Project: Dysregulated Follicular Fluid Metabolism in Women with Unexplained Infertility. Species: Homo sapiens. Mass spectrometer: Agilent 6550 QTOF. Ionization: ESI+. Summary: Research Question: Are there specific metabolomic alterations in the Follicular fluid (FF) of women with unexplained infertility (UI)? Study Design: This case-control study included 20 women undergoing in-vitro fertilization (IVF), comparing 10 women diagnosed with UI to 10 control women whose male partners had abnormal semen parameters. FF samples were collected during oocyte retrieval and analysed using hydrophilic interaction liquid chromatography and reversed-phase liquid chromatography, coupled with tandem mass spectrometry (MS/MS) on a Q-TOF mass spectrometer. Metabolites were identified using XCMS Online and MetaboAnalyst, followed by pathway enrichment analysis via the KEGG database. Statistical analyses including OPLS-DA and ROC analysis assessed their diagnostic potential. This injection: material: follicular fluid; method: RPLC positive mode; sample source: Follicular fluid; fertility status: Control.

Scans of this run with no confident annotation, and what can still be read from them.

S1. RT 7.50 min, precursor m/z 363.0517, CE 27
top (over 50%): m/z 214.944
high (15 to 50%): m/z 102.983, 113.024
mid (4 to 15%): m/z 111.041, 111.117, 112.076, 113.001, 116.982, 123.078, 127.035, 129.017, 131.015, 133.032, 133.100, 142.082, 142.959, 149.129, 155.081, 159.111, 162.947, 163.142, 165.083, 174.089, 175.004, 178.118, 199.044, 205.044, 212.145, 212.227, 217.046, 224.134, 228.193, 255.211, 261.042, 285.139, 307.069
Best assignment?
Low-mass fragments fit 133.100 C10H13+.

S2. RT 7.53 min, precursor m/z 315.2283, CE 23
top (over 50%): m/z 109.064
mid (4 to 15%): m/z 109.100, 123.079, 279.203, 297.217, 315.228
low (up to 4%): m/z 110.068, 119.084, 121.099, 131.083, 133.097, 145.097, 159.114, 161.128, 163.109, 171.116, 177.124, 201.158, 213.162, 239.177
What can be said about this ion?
Tentatively progesterone, CC(=O)C1CCC2C3CCC4=CC(=O)CCC4(C)C3CCC12C (C21H30O2, [M+H]+). Class: Steroids and steroid derivatives.
Fragment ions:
  315.228 precursor
  297.217 C21H29O+
  123.079 C8H11O+
  109.100 C8H13+
  109.064 C7H9O+
Candidates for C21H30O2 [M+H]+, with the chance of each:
  0.59 progesterone, CC(=O)C1CCC2C3CCC4=CC(=O)CCC4(C)C3CCC12C
  0.08 C=C1CCC(O)CC1=CC=C1CCCC2(C)C(C(C)=O)CCC12
  0.07 CC(=O)C1CCC2C1CCC1(C)C2CCC2=CC(=O)CCC21C
  0.04 CC(C)C12CCC3C(CCC4=CC(=O)CCC43C)C1CCC2=O
  0.22 other

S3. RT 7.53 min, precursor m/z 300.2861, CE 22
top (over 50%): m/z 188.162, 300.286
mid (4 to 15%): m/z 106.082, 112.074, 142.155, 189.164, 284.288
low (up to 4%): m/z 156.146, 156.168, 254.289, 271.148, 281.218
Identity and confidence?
Candidate ion formulas, none certain: C18H38NO2+, score 0.21.

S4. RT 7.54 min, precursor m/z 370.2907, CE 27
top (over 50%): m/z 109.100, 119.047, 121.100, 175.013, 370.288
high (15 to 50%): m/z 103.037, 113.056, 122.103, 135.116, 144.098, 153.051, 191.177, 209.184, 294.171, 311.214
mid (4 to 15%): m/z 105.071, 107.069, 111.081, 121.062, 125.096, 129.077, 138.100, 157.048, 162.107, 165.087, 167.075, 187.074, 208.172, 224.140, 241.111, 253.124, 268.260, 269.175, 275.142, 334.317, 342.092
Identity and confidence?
Low-mass fragments fit 135.116 C10H15+, 125.096 C8H13O+, 121.100 C9H13+, 109.100 C8H13+, 107.069 C4H11O3+.

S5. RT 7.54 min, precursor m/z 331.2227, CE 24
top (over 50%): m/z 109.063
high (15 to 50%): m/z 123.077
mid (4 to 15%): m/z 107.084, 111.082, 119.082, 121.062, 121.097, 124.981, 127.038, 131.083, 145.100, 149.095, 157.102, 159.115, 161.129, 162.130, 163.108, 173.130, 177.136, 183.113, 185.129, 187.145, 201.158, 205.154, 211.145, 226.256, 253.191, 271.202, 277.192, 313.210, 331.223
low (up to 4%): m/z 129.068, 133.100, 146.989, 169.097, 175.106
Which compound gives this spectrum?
Likely hydroxyprogesterone, CC(=O)C1(O)CCC2C3CCC4=CC(=O)CCC4(C)C3CCC21C or a close isomer (C21H30O3, [M+H]+). A better scan would help confirm this.
Fragment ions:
  331.223 precursor
  277.192 C21H25+
  159.115 C12H15+
  149.095 C10H13O+
  145.100 C11H13+
  127.038 C6H7O3+
  109.063 C7H9O+
  107.084 C8H11+
Candidates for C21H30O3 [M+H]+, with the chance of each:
  0.41 hydroxyprogesterone, CC(=O)C1(O)CCC2C3CCC4=CC(=O)CCC4(C)C3CCC21C
  0.11 21-hydroxyprogesterone64-85-7, CC12CCC(=O)C=C1CCC1C2CCC2(C)C(C(=O)CO)CCC12
  0.09 16alpha-hydroxyprogesterone, CC(=O)C1C(O)CC2C3CCC4=CC(=O)CCC4(C)C3CCC21C
  0.06 CCC12CCC3C4CCC(=O)C=C4CCC3C1CCC2C(=O)CO
  0.04 CC(=O)C1(O)CC(C)C2C3CCC4=CC(=O)CCC4C3CCC21C
  0.29 other

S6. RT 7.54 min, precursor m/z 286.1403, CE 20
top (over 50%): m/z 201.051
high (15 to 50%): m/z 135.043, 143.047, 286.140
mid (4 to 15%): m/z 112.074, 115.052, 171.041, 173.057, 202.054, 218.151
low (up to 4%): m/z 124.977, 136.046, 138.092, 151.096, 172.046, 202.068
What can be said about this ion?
The ion is C17H20NO3+. A better scan would help confirm this. Much of the strong signal is not assigned to this ion.

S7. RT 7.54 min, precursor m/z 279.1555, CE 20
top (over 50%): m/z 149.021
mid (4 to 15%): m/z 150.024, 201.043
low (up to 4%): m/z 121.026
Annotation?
The ion is C16H23O4+. A better scan would help confirm this. Much of the strong signal is not assigned to this ion.

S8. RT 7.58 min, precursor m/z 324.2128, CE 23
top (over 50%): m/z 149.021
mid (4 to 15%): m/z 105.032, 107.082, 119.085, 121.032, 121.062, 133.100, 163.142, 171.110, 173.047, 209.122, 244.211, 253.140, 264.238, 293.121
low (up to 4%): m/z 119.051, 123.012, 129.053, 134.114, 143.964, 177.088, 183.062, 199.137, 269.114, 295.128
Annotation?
The ion is C18H30NO4+. A better scan would help confirm this. Much of the strong signal is not assigned to this ion.

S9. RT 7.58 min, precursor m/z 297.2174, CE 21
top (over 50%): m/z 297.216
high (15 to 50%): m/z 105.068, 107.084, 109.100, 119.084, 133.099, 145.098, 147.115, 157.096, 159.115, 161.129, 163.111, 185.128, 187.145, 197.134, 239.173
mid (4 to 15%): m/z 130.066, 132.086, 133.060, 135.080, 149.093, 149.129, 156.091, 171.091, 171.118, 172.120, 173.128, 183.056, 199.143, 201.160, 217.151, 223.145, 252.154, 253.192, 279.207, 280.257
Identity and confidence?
Losses from the precursor: H2O to 279.207. Low-mass fragments fit 163.111 C11H15O+, 159.115 C12H15+, 147.115 C11H15+, 135.080 C9H11O+, 119.084 C9H11+, 109.100 C8H13+, 107.084 C8H11+, 105.068 C8H9+.

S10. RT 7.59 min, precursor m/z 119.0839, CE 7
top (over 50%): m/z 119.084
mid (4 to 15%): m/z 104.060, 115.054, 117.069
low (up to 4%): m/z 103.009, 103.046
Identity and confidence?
The ion is C9H11+. A better scan would help confirm this.

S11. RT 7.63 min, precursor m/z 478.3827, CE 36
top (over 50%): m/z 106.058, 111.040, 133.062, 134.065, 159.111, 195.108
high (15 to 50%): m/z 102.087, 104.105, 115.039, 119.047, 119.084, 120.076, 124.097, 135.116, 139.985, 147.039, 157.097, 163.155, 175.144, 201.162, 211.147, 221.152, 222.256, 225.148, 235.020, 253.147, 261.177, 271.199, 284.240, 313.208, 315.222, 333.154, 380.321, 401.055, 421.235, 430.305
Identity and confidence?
Tentative composition C29H52NO4+. A better scan would help confirm this. Much of the strong signal is not assigned to this ion.

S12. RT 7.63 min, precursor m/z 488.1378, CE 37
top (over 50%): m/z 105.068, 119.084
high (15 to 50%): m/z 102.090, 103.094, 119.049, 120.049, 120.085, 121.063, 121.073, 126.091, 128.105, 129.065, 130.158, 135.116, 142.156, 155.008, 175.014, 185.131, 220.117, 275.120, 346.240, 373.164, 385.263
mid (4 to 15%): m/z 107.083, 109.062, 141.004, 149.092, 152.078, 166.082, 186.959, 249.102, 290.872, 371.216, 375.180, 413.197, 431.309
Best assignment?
Low-mass fragments fit 135.116 C10H15+, 130.158 C8H20N+, 126.091 C7H12NO+, 119.084 C9H11+.

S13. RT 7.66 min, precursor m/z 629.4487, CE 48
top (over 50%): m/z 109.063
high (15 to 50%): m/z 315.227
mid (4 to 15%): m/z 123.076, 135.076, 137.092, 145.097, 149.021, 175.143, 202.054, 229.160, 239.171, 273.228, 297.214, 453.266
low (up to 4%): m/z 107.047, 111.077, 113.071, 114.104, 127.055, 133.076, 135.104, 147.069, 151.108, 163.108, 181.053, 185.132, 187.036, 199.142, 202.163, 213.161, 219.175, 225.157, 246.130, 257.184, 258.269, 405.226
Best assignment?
The ion is C42H61O4+. A better scan would help confirm this. Much of the strong signal is not assigned to this ion.

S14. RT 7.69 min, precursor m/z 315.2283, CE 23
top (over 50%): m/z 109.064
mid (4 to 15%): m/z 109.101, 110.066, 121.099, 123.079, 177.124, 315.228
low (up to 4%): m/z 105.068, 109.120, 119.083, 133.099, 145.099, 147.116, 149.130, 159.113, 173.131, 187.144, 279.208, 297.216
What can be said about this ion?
Tentatively progesterone, CC(=O)C1CCC2C3CCC4=CC(=O)CCC4(C)C3CCC12C (C21H30O2, [M+H]+). Class: Steroids and steroid derivatives.
Fragment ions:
  315.228 precursor
  123.079 C8H11O+
  109.101 C8H13+
  109.064 C7H9O+
Candidates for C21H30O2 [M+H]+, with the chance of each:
  0.59 progesterone, CC(=O)C1CCC2C3CCC4=CC(=O)CCC4(C)C3CCC12C
  0.08 C=C1CCC(O)CC1=CC=C1CCCC2(C)C(C(C)=O)CCC12
  0.07 CC(=O)C1CCC2C1CCC1(C)C2CCC2=CC(=O)CCC21C
  0.04 CC(C)C12CCC3C(CCC4=CC(=O)CCC43C)C1CCC2=O
  0.22 other

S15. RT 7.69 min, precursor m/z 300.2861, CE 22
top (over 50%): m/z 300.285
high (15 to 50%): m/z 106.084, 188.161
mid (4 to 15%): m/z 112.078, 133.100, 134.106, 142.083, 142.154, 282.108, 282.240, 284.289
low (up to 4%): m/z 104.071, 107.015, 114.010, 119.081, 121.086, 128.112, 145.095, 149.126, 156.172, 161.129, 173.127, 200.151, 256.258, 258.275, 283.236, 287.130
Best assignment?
Not annotated.
